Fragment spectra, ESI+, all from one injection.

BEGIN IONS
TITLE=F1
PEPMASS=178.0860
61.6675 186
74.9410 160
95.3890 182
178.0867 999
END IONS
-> Ion formula C10H12NO2+; adduct and structure open. A better scan would help confirm this. RT = 5.8 min CE 50.

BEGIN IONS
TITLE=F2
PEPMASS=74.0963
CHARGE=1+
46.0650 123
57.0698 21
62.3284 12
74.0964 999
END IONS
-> Ion formula C4H12N+; adduct and structure open. Estimated probability 1.00. RT = 5.8 min CE 50.
Assigned peaks: 74.0964 C4H12N+ (precursor); 57.0698 C4H9+ loss of NH3; 46.0650 C2H8N+ loss of C2H4

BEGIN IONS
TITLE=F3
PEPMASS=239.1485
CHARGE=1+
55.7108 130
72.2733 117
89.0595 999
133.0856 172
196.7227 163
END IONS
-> Ion formula C10H23O6+; adduct and structure open. A better scan would help confirm this. Estimated probability 0.96. RT = 5.8 min CE 50.
Chance of each structure for C10H22O6 [M+H]+: pentaethylene glycol, OCCOCCOCCOCCOCCO 25%; not listed 75%
Assigned peaks: 133.0856 C6H13O3+ loss of C4H10O3; 89.0595 C4H9O2+ loss of C6H14O4

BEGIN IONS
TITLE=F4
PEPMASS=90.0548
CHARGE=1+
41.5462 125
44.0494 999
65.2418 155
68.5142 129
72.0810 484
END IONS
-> Tentatively Alanine, CC(N)C(=O)O (C3H7NO2, [M+H]+). Class: Carboxylic acids and derivatives. Estimated probability 0.50. RT = 5.8 min CE 50.
Chance of each structure for C3H7NO2 [M+H]+: Alanine, CC(N)C(=O)O 50%; Sarcosine, CNCC(=O)O 13%; not listed 37%
Assigned peaks: 44.0494 C2H6N+ loss of CH2O2

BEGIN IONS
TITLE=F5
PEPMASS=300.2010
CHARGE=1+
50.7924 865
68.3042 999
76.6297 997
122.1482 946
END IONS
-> Ion formula C12H30NO7+; adduct and structure open. A better scan would help confirm this. Some main peaks are unassigned, so the spectrum may be mixed. RT = 5.8 min CE 50.

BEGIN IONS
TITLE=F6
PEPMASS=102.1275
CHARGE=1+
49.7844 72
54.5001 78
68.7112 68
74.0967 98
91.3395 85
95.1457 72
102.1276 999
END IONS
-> Ion formula C6H16N+; adduct and structure open. A better scan would help confirm this. RT = 5.8 min CE 50.

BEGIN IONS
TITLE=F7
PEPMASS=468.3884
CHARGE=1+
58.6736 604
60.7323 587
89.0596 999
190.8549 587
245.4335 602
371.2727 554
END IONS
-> Best ion formula, uncertain: C24H54NO7+. A better scan would help confirm this. Some main peaks are unassigned, so the spectrum may be mixed. RT = 5.8 min CE 50.

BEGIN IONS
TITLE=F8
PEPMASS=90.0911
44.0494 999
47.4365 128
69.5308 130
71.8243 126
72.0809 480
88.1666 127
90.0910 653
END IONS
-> C4H12NO+; most likely C4H11NO as [M+H]+. No structure assigned. Class: Organonitrogen compounds. Estimated probability 0.99. The spectrum may be mixed. RT = 5.8 min CE 50.
Chance of each structure for C4H11NO [M+H]+: 2-(ethylamino)ethanol, CCNCCO 27%; Dimethylethanolamine, CN(C)CCO 25%; 3-(methylamino)propan-1-ol, CNCCCO 5%; not listed 43%
Assigned peaks: 90.0910 C4H12NO+ (precursor); 72.0809 C4H10N+ loss of H2O; 44.0494 C2H6N+ loss of C2H6O

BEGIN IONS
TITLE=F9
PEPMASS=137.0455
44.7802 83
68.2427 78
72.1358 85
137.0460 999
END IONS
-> Ion formula C5H5N4O+; adduct and structure open. A better scan would help confirm this. RT = 5.7 min CE 50.

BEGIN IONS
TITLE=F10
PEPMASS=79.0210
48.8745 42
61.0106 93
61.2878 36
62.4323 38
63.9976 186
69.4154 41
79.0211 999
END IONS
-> Best structure, with high confidence: Dimethyl sulfoxide, C[S+](C)[O-] (C2H6OS, [M+H]+). Estimated probability 0.90. RT = 5.8 min CE 50.
Chance of each structure for C2H6OS [M+H]+: Dimethyl sulfoxide, C[S+](C)[O-] 90%; not listed 10%
Assigned peaks: 79.0211 C2H7OS+ (precursor); 61.0106 C2H5S+ loss of H2O

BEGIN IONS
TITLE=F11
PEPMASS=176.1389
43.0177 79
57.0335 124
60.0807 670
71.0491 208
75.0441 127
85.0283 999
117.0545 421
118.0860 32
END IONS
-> Best ion formula, uncertain: C7H18N3O2+. Estimated probability 0.57. The spectrum may be mixed. RT = 5.8 min CE 50.
Chance of each structure for C7H18N3O2 [M]+: C[N+](C)(C)CC(O)CC(=O)NN (in silico) 14%; not listed 86%
Assigned peaks: 85.0283 C4H5O2+ loss of C3H13N3; 75.0441 C3H7O2+ loss of C4H11N3; 71.0491 C4H7O+ loss of C3H11N3O; 60.0807 C3H10N+ loss of C4H8N2O2; 57.0335 C3H5O+ loss of C4H13N3O; 43.0177 C2H3O+ loss of C5H15N3O

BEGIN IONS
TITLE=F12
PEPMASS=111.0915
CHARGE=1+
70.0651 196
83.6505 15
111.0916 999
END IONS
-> Ion formula C6H11N2+; adduct and structure open. A better scan would help confirm this. Estimated probability 0.97. RT = 5.8 min CE 50.
Assigned peaks: 111.0916 C6H11N2+ (precursor); 70.0651 C4H8N+ loss of C2H3N

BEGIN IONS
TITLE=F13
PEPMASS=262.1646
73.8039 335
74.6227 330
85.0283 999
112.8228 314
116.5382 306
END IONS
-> Best ion formula, uncertain: C12H24NO5+. A better scan would help confirm this. Some main peaks are unassigned, so the spectrum may be mixed. RT = 5.7 min CE 50.

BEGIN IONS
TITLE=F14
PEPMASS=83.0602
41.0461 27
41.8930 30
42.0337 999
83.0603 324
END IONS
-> Ion formula C4H7N2+; adduct and structure open. A better scan would help confirm this. Estimated probability 0.96. RT = 5.7 min CE 50.
Assigned peaks: 83.0603 C4H7N2+ (precursor); 42.0337 C2H4N+ loss of C2H3N

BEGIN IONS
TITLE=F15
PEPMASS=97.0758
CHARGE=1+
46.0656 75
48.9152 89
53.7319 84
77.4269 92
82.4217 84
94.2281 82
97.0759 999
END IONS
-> Ion formula C5H9N2+; adduct and structure open. A better scan would help confirm this. RT = 5.8 min CE 50.

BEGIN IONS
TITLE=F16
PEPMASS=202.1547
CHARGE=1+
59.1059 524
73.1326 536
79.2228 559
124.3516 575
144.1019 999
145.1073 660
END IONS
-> Ion formula C9H20N3O2+; adduct and structure open. A better scan would help confirm this. Some main peaks are unassigned, so the spectrum may be mixed. RT = 5.7 min CE 50.

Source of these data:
Instrument: Thermo Orbitrap Exploris 240
Run type: pooled QC
Sample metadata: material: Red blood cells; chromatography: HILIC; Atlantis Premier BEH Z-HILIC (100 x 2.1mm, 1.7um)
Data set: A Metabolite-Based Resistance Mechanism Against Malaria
